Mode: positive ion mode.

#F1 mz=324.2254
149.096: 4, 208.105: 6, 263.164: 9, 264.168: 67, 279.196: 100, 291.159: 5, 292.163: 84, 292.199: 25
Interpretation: Best ion formula, uncertain: C19H31O4+. What was isolated is the M+1 isotope of that ion. It comes off at 10.1 min.

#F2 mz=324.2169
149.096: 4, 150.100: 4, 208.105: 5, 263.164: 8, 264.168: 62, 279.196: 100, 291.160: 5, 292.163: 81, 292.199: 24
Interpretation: Ion formula C18H30NO4+; adduct and structure open. Some main peaks are unassigned, so the spectrum may be mixed. It comes off at 10.1 min.

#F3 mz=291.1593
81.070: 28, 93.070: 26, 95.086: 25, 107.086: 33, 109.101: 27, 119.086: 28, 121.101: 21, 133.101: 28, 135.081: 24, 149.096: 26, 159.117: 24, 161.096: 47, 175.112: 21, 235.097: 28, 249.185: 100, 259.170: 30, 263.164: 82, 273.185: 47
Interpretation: Neutral losses: CO to 263.164, C4H8 to 235.097, C5H8O4 to 159.117. Low-mass fragments fit 159.117 C12H15+, 149.096 C10H13O+, 135.081 C9H11O+, 133.101 C10H13+, 121.101 C9H13+, 119.086 C9H11+, 109.101 C8H13+, 107.086 C8H11+, 95.086 C7H11+, 93.070 C7H9+, 81.070 C6H9+. It comes off at 10.1 min.

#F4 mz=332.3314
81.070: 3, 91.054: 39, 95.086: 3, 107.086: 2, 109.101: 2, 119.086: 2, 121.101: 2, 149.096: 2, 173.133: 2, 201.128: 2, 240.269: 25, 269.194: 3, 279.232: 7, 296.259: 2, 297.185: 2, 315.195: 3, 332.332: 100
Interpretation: [M]+ of C23H42N; probably Benzyl-dimethyl-tetradecylammonium, CCCCCCCCCCCCCC[N+](C)(C)Cc1ccccc1 or a near isomer. Confidence 0.88. It comes off at 10.1 min.
Fragment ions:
- m/z 81.070 C6H9+
- m/z 91.054 C7H7+
- m/z 95.086 C7H11+
- m/z 107.086 C8H11+
- m/z 109.101 C8H13+
- m/z 119.086 C9H11+
- m/z 121.101 C9H13+
- m/z 173.133 C13H17+ (C10H25N lost)
- m/z 240.269 C16H34N+ (C7H8 lost)
- m/z 332.332 C23H42N+ (precursor)
Ranked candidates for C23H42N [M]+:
- Benzyl-dimethyl-tetradecylammonium, CCCCCCCCCCCCCC[N+](C)(C)Cc1ccccc1 (0.88)
- other (0.12)

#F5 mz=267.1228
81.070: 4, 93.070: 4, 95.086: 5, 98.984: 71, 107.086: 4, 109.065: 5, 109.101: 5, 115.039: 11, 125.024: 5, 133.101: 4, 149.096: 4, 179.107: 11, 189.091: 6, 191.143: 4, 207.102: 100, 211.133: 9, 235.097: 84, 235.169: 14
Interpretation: Likely formula C14H18O5 ([M+H]+, ion C14H19O5+). Confidence 0.88. It comes off at 10.2 min.
Fragment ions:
- m/z 81.070 C6H9+ (C8H10O5 lost)
- m/z 93.070 C7H9+ (C7H10O5 lost)
- m/z 95.086 C7H11+ (C7H8O5 lost)
- m/z 107.086 C8H11+ (C6H8O5 lost)
- m/z 109.065 C7H9O+ (C7H10O4 lost)
- m/z 109.101 C8H13+ (C6H6O5 lost)
- m/z 115.039 C5H7O3+ (C9H12O2 lost)
- m/z 125.024 C6H5O3+ (C8H14O2 lost)
- m/z 133.101 C10H13+ (C4H6O5 lost)
- m/z 149.096 C10H13O+ (C4H6O4 lost)
- m/z 179.107 C11H15O2+ (C3H4O3 lost)
- m/z 189.091 C12H13O2+ (C2H6O3 lost)
- m/z 207.102 C12H15O3+ (C2H4O2 lost)
- m/z 211.133 C12H19O3+ (C2O2 lost)
- m/z 235.097 C13H15O4+ (CH4O lost)

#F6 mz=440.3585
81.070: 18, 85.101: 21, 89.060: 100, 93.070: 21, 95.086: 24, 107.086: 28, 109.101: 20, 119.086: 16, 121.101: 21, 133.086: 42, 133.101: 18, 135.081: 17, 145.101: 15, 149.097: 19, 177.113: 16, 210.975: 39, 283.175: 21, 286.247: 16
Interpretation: Likely formula C22H46O7 ([M+NH4]+, ion C22H50NO7+). A better scan would help confirm this. Confidence 0.93. It comes off at 10.2 min.
Fragment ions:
- m/z 81.070 C6H9+
- m/z 85.101 C6H13+
- m/z 89.060 C4H9O2+
- m/z 93.070 C7H9+
- m/z 95.086 C7H11+
- m/z 107.086 C8H11+
- m/z 109.101 C8H13+
- m/z 119.086 C9H11+
- m/z 121.101 C9H13+
- m/z 133.086 C6H13O3+
- m/z 133.101 C10H13+
- m/z 135.081 C9H11O+
- m/z 145.101 C11H13+
- m/z 149.097 C10H13O+
- m/z 177.113 C8H17O4+
- m/z 283.175 C12H27O7+ (C10H23N lost)
Ranked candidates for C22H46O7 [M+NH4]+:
- CCCCCCCCCCOCCOCCOCCOCCOCCOCCO (0.41)
- CC(C)CCCCCCCOCCOCCOCCOCCOCCOCCO (0.05)
- other (0.54)

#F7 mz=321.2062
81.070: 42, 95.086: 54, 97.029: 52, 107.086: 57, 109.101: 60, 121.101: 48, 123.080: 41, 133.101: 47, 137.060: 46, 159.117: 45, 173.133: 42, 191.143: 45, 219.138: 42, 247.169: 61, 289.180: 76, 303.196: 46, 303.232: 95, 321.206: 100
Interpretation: Ion formula C19H29O4+; adduct and structure open. Confidence 1.00. It comes off at 10.2 min.
Fragment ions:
- m/z 81.070 C6H9+
- m/z 95.086 C7H11+
- m/z 97.029 C5H5O2+
- m/z 107.086 C8H11+
- m/z 109.101 C8H13+
- m/z 121.101 C9H13+
- m/z 123.080 C8H11O+ (C11H18O3 lost)
- m/z 133.101 C10H13+ (C9H16O4 lost)
- m/z 137.060 C8H9O2+ (C11H20O2 lost)
- m/z 159.117 C12H15+ (C7H14O4 lost)
- m/z 173.133 C13H17+ (C6H12O4 lost)
- m/z 191.143 C13H19O+ (C6H10O3 lost)
- m/z 219.138 C14H19O2+ (C5H10O2 lost)
- m/z 247.169 C16H23O2+ (C3H6O2 lost)
- m/z 289.180 C18H25O3+ (CH4O lost)
- m/z 303.196 C19H27O3+ (H2O lost)
- m/z 321.206 C19H29O4+ (precursor)

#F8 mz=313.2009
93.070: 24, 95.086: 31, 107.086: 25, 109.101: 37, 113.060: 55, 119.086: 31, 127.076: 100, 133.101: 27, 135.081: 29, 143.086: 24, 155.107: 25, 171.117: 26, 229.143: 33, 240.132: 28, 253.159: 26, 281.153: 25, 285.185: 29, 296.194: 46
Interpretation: Best ion formula, uncertain: C17H29O5+. Confidence 0.54. It comes off at 10.3 min.
Fragment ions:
- m/z 93.070 C7H9+
- m/z 95.086 C7H11+
- m/z 107.086 C8H11+
- m/z 109.101 C8H13+
- m/z 113.060 C6H9O2+
- m/z 119.086 C9H11+ (C8H18O5 lost)
- m/z 127.076 C7H11O2+ (C10H18O3 lost)
- m/z 133.101 C10H13+ (C7H16O5 lost)
- m/z 135.081 C9H11O+ (C8H18O4 lost)
- m/z 143.086 C11H11+ (C6H18O5 lost)
- m/z 155.107 C9H15O2+ (C8H14O3 lost)
- m/z 171.117 C13H15+ (C4H14O5 lost)

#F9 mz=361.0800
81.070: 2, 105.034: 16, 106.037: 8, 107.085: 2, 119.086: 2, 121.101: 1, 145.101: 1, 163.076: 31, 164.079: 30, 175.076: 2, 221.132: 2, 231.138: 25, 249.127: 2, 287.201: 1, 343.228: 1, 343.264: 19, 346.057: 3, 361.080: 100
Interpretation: Low-mass fragments fit 119.086 C9H11+, 107.085 C8H11+. It comes off at 10.4 min.

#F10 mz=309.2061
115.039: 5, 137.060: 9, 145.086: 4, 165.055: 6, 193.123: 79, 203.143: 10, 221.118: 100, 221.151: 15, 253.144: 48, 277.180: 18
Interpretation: Likely formula C18H28O4 ([M+H]+, ion C18H29O4+). Confidence 0.86. It comes off at 10.5 min.
Fragment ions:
- m/z 115.039 C5H7O3+ (C13H22O lost)
- m/z 137.060 C8H9O2+ (C10H20O2 lost)
- m/z 145.086 C7H13O3+ (C11H16O lost)
- m/z 165.055 C9H9O3+ (C9H20O lost)
- m/z 193.123 C12H17O2+ (C6H12O2 lost)
- m/z 203.143 C14H19O+ (C4H10O3 lost)
- m/z 221.118 C13H17O3+ (C5H12O lost)
- m/z 253.144 C14H21O4+ (C4H8 lost)
- m/z 277.180 C17H25O3+ (CH4O lost)

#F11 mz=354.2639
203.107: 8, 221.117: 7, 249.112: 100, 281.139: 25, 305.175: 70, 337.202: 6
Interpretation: Ion formula C20H36NO4+; adduct and structure open. A better scan would help confirm this. Some main peaks are unassigned, so the spectrum may be mixed. It comes off at 10.5 min.

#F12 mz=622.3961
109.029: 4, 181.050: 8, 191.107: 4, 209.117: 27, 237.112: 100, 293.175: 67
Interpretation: Best ion formula, uncertain: C34H56NO9+. Confidence 0.55. It comes off at 10.5 min.
Fragment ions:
- m/z 109.029 C6H5O2+
- m/z 181.050 C9H9O4+
- m/z 191.107 C12H15O2+
- m/z 209.117 C12H17O3+
- m/z 237.112 C13H17O4+
- m/z 293.175 C17H25O4+

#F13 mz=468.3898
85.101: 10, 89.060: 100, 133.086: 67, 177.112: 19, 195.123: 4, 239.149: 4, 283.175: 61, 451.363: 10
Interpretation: Likely formula C24H50O7 ([M+NH4]+, ion C24H54NO7+). Confidence 0.83. It comes off at 10.5 min.
Fragment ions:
- m/z 85.101 C6H13+
- m/z 195.123 C8H19O5+
- m/z 239.149 C10H23O6+
- m/z 283.175 C12H27O7+ (C12H27N lost)
- m/z 451.363 C24H51O7+ (NH3 lost)
Ranked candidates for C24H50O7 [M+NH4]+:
- Hexaethylene glycol monododecyl ether, CCCCCCCCCCCCOCCOCCOCCOCCOCCOCCO (0.35)
- CCCCCCCCCCC(C)OCCOCCOCCOCCOCCOCCO (in silico) (0.05)
- other (0.60)

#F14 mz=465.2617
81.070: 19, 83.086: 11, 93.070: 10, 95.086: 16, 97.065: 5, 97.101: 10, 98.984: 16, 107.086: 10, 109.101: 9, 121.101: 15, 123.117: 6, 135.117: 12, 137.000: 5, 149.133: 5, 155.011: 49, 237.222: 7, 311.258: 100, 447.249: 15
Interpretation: Best ion formula, uncertain: C22H42O8P+. Confidence 0.81. It comes off at 10.5 min.
Fragment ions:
- m/z 81.070 C6H9+
- m/z 83.086 C6H11+
- m/z 93.070 C7H9+
- m/z 95.086 C7H11+
- m/z 97.065 C6H9O+
- m/z 97.101 C7H13+
- m/z 98.984 H4O4P+
- m/z 107.086 C8H11+
- m/z 109.101 C8H13+
- m/z 121.101 C9H13+
- m/z 123.117 C9H15+
- m/z 135.117 C10H15+
- m/z 137.000 C3H6O4P+
- m/z 149.133 C11H17+
- m/z 155.011 C3H8O5P+
- m/z 237.222 C16H29O+
- m/z 311.258 C19H35O3+ (C3H7O5P lost)

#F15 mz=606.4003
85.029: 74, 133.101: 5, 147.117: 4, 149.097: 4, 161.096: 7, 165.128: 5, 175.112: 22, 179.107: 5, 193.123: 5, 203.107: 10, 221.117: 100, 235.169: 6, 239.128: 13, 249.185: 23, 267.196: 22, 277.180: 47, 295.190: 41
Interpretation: Candidate ion formulas, none certain: C34H56NO8+, score 0.84. If C34H56NO8+: fragment formulas: 295.190 C17H27O4+, 277.180 C17H25O3+, 267.196 C16H27O3+, 249.185 C16H25O2+, 239.128 C13H19O4+, 235.169 C15H23O2+, 221.117 C13H17O3+, 203.107 C13H15O2+, 193.123 C12H17O2+, 179.107 C11H15O2+, 175.112 C12H15O+, 165.128 C11H17O+, 161.096 C11H13O+, 149.097 C10H13O+, 147.117 C11H15+, 133.101 C10H13+, 85.029 C4H5O2+. It comes off at 10.5 min.

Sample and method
Source given for the study: Ocean Environmental Samples
Instrument: Q Exactive
This injection: method: Q Exactive; setting: ocean, CCE P2107 cruise
Project: 220420 CCEP2107JA EnvMetabOrbi
Repository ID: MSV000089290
